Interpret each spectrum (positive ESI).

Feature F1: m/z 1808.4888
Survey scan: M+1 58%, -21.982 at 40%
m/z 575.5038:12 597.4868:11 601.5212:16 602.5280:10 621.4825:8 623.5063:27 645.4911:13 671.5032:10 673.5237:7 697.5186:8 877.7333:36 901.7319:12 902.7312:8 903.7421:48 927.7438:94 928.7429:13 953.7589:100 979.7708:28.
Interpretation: Composition C116H200NaO12+; not identified further. Another ion of the same compound would help confirm this. Much of the strong signal is not assigned to this ion. Observed at 20.3 min. Energy setting: 27.5.

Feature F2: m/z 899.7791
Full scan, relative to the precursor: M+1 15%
m/z 67.0547:61 [C5H7+] 69.0702:34 [C5H9+] 71.0859:39 [C5H11+] 81.0702:84 [C6H9+] 83.0857:38 [C6H11+] 91.0546:35 [C7H7+] 93.0702:33 [C7H9+] 95.0859:100 [C7H11+] 97.1016:33 [C7H13+] 109.1017:60 [C8H13+] 119.0860:30 [C9H11+] 121.1016:32 [C9H13+] 123.1170:31 [C9H15+] 133.1019:28 [C10H13+] 576.5121:28 577.5117:55 578.5175:44 [C36H68NO4+] 602.5224:39.
Interpretation: Best ion formula, uncertain: C56H103N2O6+. Another ion of the same compound would help confirm this. Confidence 0.72. Observed at 20.3 min. Energy setting: 27.5.

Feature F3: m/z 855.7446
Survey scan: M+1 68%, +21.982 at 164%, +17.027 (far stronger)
m/z 67.0546:42 [C5H7+] 69.0702:35 [C5H9+] 71.0858:52 [C5H11+] 81.0702:70 [C6H9+] 83.0859:44 [C6H11+] 85.1014:33 [C6H13+] 95.0860:91 [C7H11+] 97.1015:34 [C7H13+] 109.1016:58 [C8H13+] 121.1016:39 [C9H13+] 123.1172:31 [C9H15+] 135.1174:29 [C10H15+] 261.2217:51 [C18H29O+] 313.2740:42 [C19H37O3+] 525.4686:40 [C36H61O2+] 543.4786:38 [C36H63O3+] 599.5052:100 [C39H67O4+] 855.7441:48 [precursor].
Interpretation: Likely formula C55H98O6 ([M+H]+, ion C55H99O6+). Class: Glycerolipids. A better scan would help confirm this. Confidence 0.87. Observed at 20.4 min. Energy setting: 27.5.

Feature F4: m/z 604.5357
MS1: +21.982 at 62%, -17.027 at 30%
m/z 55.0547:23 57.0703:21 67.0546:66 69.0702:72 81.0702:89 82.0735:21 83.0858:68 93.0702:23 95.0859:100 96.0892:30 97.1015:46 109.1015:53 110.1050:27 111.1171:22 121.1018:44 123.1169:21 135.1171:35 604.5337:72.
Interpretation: Best ion formula, uncertain: C39H71O4+. What was isolated is the M+1 isotope of that ion. Confidence 0.53. Observed at 20.3 min. Energy setting: 27.5.

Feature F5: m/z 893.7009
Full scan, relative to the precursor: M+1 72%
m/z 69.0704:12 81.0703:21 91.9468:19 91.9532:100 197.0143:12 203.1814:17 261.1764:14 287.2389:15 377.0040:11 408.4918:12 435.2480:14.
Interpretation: Best ion formula, uncertain: C55H98KO6+. Another ion of the same compound would help confirm this. Much of the strong signal is not assigned to this ion. Observed at 20.4 min. Energy setting: 27.5.

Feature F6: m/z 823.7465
m/z 71.0860:55 [C5H11+] 81.0706:85 [C6H9+] 83.0859:34 [C6H11+] 85.1019:33 [C6H13+] 91.9494:100 95.0863:84 [C7H11+] 96.0896:46 109.1019:53 [C8H13+] 123.1169:34 [C9H15+] 299.7795:32 524.4775:65 525.4788:79 526.4810:44 [C32H64NO4+] 548.4756:46 549.4805:95 550.4830:76 [C34H64NO4+] 577.5076:58 578.5094:32.
Interpretation: Best ion formula, uncertain: C50H99N2O6+. Another ion of the same compound would help confirm this. Confidence 0.51. Observed at 20.4 min. Energy setting: 27.5.

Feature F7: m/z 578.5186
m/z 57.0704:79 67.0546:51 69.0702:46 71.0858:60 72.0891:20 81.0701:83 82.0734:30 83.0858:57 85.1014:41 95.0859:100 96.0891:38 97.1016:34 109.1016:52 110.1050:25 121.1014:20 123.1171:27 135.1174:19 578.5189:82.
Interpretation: Best ion formula, uncertain: C37H69O4+. Observed at 20.4 min. Energy setting: 27.5.

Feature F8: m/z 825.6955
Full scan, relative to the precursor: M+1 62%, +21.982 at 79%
m/z 67.0546:5 [C5H7+] 71.0859:4 [C5H11+] 81.0703:5 [C6H9+] 85.1013:3 [C6H13+] 91.9525:18 95.0861:7 [C7H11+] 97.1017:3 [C7H13+] 109.1023:5 [C8H13+] 123.1170:3 [C9H15+] 523.4749:9 545.4581:7 547.4727:12 549.4968:3 569.4556:16 [C35H62NaO4+] 571.4728:6 575.5060:10 597.4843:13 [C37H66NaO4+] 825.6976:100 [precursor].
Interpretation: Composition C51H94NaO6+; not identified further. Class: Glycerolipids. Confidence 0.93. Observed at 20.3 min. Energy setting: 27.5.

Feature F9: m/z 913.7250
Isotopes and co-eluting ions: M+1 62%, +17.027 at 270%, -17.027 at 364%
m/z 67.0547:9 [C5H7+] 69.0702:7 [C5H9+] 81.0702:14 [C6H9+] 83.0857:8 [C6H11+] 91.9472:7 91.9536:32 95.0859:20 [C7H11+] 97.1019:6 [C7H13+] 109.1015:7 [C8H13+] 121.1016:8 [C9H13+] 351.2287:9 563.5023:12 [C36H67O4+] 585.4837:14 631.4704:9 [C42H63O4+] 645.4832:7 657.4864:6 [C44H65O4+] 671.4970:14 913.7296:100 [precursor].
Interpretation: Best ion formula, uncertain: C60H97O6+. Another ion of the same compound would help confirm this. Confidence 0.52. Observed at 20.2 min. Energy setting: 27.5.

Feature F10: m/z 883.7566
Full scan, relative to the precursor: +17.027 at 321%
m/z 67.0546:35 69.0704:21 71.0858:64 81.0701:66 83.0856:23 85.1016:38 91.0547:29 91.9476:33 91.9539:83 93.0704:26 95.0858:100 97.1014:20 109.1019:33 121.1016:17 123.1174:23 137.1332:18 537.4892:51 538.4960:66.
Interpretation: Best ion formula, uncertain: C56H100NO6+. Observed at 20.2 min. Energy setting: 27.5.

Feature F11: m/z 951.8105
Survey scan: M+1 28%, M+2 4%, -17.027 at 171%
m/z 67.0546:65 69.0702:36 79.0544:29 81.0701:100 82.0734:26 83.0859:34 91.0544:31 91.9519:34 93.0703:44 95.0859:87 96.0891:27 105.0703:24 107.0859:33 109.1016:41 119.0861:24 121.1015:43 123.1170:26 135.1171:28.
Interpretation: By mass alone: 135.1171 C10H15+, 123.1170 C9H15+, 121.1015 C9H13+, 119.0861 C9H11+, 109.1016 C8H13+, 107.0859 C8H11+, 105.0703 C8H9+, 95.0859 C7H11+, 93.0703 C7H9+, 91.0544 C7H7+, 83.0859 C6H11+, 81.0701 C6H9+, 79.0544 C6H7+, 69.0702 C5H9+, 67.0546 C5H7+. Observed at 20.2 min. Energy setting: 27.5.

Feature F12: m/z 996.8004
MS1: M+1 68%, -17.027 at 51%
m/z 71.0857:18 [C5H11+] 79.0545:23 [C6H7+] 81.0702:29 [C6H9+] 83.0858:15 [C6H11+] 91.0545:35 [C7H7+] 91.9524:19 93.0702:25 [C7H9+] 95.0858:36 [C7H11+] 105.0703:24 [C8H9+] 107.0858:20 [C8H11+] 109.1016:22 [C8H13+] 117.0703:23 [C9H9+] 119.0860:22 [C9H11+] 121.1015:16 [C9H13+] 131.0861:26 [C10H11+] 159.1173:15 [C12H15+] 651.5382:40 [C43H71O4+] 928.7482:100 [C60H98NO6+ (C5H8 lost)].
Interpretation: Best ion formula, uncertain: C65H106NO6+. Confidence 0.88. Observed at 20.2 min. Energy setting: 27.5.

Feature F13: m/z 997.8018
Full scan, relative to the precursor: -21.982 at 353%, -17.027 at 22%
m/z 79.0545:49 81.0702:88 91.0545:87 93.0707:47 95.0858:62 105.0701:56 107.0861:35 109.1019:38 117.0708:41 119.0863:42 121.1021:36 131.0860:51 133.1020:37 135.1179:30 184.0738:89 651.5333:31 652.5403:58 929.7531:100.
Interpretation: By mass alone: 135.1179 C10H15+, 133.1020 C10H13+, 131.0860 C10H11+, 121.1021 C9H13+, 119.0863 C9H11+, 117.0708 C9H9+, 109.1019 C8H13+, 107.0861 C8H11+, 105.0701 C8H9+, 95.0858 C7H11+, 93.0707 C7H9+, 91.0545 C7H7+, 81.0702 C6H9+, 79.0545 C6H7+. Observed at 20.2 min. Energy setting: 27.5.

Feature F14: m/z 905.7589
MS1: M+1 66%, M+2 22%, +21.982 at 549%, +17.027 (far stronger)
m/z 67.0546:66 [C5H7+] 69.0702:45 [C5H9+] 81.0702:100 [C6H9+] 83.0858:45 [C6H11+] 95.0858:100 [C7H11+] 109.1015:62 [C8H13+] 121.1017:56 [C9H13+] 133.1016:34 [C10H13+] 135.1172:36 [C10H15+] 189.1644:34 [C14H21+] 201.1644:33 [C15H21+] 203.1803:54 [C15H23+] 269.2271:65 [C20H29+] 287.2376:100 [C20H31O+] 313.2499:38 339.2907:59 [C21H39O3+] 601.5256:36 [C39H69O4+] 905.7606:38 [precursor].
Interpretation: Best ion formula, uncertain: C59H101O6+. Observed at 20.2 min. Energy setting: 27.5.

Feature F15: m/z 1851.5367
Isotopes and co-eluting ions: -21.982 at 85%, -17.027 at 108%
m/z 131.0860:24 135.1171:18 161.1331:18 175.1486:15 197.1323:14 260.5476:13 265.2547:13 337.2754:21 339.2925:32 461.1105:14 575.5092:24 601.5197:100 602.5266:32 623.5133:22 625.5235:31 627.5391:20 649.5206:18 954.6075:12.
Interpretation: Best ion formula, uncertain: C120H204NO12+. Another ion of the same compound would help confirm this. Much of the strong signal is not assigned to this ion. Observed at 20.1 min. Energy setting: 27.5.

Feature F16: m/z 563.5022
m/z 57.0704:25 [C4H9+] 67.0548:11 [C5H7+] 69.0703:14 [C5H9+] 71.0858:16 [C5H11+] 78.0582:10 81.0703:21 [C6H9+] 83.0859:18 [C6H11+] 85.1014:11 [C6H13+] 91.9507:100 95.0860:25 [C7H11+] 97.1015:21 [C7H13+] 109.1018:27 [C8H13+] 134.0301:10 559.6498:12.
Interpretation: Best ion formula, uncertain: C36H67O4+. Confidence 0.61. Observed at 20.3 min. Energy setting: 27.5.

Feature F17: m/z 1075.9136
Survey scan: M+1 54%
m/z 86.0966:8 [C5H12N+] 91.9482:2 91.9542:4 122.1185:2 125.0002:3 184.0740:100 [C5H15NO4P+] 737.3753:2.
Interpretation: [M+H]+ of C65H123N2O7P; a weak lead is CCCCCC=CCC=CCCCCCCCCCCCC(=O)NC(COP(=O)([O-])OCC[N+](C)(C)C)C(C=CCCCCCCCCCCCCC)OC(=O)CCCCCCCCCC=CCCCCCCCC or something close to it. Confidence 0.51. Observed at 20.2 min. Energy setting: 27.5.

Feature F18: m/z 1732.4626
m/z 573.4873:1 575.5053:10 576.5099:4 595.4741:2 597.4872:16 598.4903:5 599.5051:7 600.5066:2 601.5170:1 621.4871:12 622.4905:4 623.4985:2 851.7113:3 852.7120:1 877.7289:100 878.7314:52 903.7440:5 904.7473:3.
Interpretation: Best ion formula, uncertain: C110H196NaO12+. Another ion of the same compound would help confirm this. Much of the strong signal is not assigned to this ion. Observed at 20.4 min. Energy setting: 27.5.

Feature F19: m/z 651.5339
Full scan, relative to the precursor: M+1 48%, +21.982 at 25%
m/z 67.0546:80 [C5H7+] 69.0702:36 [C5H9+] 79.0545:33 [C6H7+] 81.0702:100 [C6H9+] 83.0859:43 [C6H11+] 91.0547:62 [C7H7+] 91.9531:75 93.0704:61 [C7H9+] 95.0858:94 [C7H11+] 97.1016:24 [C7H13+] 105.0704:39 [C8H9+] 107.0860:31 [C8H11+] 109.1016:47 [C8H13+] 119.0862:34 [C9H11+] 121.1017:38 [C9H13+] 133.1014:32 [C10H13+] 135.1174:34 [C10H15+] 651.5360:42 [precursor].
Interpretation: Best ion formula, uncertain: C43H71O4+. Observed at 20.1 min. Energy setting: 27.5.

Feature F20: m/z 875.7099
m/z 67.0547:53 [C5H7+] 69.0702:46 [C5H9+] 81.0702:84 [C6H9+] 83.0858:63 [C6H11+] 95.0858:90 [C7H11+] 97.1015:36 [C7H13+] 109.1016:57 [C8H13+] 121.1015:47 [C9H13+] 123.1172:35 [C9H15+] 135.1171:43 [C10H15+] 574.4934:41 575.4971:86 576.5031:100 577.5118:75 578.5156:54 602.5243:34 603.5285:74 604.5309:64.
Interpretation: Best ion formula, uncertain: C55H96NaO6+. Class: Glycerolipids. A better scan would help confirm this. Confidence 0.85. Observed at 20.3 min. Energy setting: 27.5.

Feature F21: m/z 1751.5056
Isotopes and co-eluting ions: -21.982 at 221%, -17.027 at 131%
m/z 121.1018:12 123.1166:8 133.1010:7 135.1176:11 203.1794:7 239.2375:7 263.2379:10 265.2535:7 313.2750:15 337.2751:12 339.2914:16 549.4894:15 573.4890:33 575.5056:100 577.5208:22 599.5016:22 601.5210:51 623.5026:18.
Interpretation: Composition C112H200NO12+; not identified further. Another ion of the same compound would help confirm this. Much of the strong signal is not assigned to this ion. Observed at 20.3 min. Energy setting: 27.5.

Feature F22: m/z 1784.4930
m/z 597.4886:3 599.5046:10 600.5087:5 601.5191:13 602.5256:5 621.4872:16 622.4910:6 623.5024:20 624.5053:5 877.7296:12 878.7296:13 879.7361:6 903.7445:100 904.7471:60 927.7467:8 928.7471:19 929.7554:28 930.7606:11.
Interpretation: Composition C114H200NaO12+; not identified further. Another ion of the same compound would help confirm this. Much of the strong signal is not assigned to this ion. Observed at 20.4 min. Energy setting: 27.5.

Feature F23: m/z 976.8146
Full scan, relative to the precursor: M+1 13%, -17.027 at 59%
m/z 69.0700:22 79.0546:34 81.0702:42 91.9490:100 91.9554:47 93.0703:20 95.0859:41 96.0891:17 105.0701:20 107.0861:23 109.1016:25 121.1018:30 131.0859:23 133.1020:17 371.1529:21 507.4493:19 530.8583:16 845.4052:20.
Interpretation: By mass alone: 133.1020 C10H13+, 131.0859 C10H11+, 121.1018 C9H13+, 109.1016 C8H13+, 107.0861 C8H11+, 105.0701 C8H9+, 95.0859 C7H11+, 93.0703 C7H9+, 81.0702 C6H9+, 79.0546 C6H7+, 69.0700 C5H9+. Observed at 20.1 min. Energy setting: 27.5.

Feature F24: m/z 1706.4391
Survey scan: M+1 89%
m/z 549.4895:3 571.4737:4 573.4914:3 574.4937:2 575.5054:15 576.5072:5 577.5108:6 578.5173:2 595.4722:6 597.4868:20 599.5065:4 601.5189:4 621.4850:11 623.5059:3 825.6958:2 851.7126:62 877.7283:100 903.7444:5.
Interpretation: Best ion formula, uncertain: C110H193O12+. Another ion of the same compound would help confirm this. Much of the strong signal is not assigned to this ion. Observed at 20.4 min. Energy setting: 27.5.

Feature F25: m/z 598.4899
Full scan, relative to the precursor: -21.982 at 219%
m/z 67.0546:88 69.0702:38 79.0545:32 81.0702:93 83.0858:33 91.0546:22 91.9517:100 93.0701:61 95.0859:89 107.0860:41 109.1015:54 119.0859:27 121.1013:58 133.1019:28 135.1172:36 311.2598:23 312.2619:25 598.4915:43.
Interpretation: Best ion formula, uncertain: C39H65O4+. What was isolated is the M+1 isotope of that ion. Confidence 0.63. Observed at 20.1 min. Energy setting: 27.5.

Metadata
Species: Mus musculus
Instrument: Thermo Q Exactive Orbitrap
Study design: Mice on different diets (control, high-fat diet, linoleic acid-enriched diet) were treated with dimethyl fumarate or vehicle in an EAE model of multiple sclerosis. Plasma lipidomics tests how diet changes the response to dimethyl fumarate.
This injection: material: blood plasma; treatment: vehicle; medium: control diet; chromatography: Reversed phase; Thermo Acclaim C30 (150 x 2.1mm,3um); sample source: Plasma
Study: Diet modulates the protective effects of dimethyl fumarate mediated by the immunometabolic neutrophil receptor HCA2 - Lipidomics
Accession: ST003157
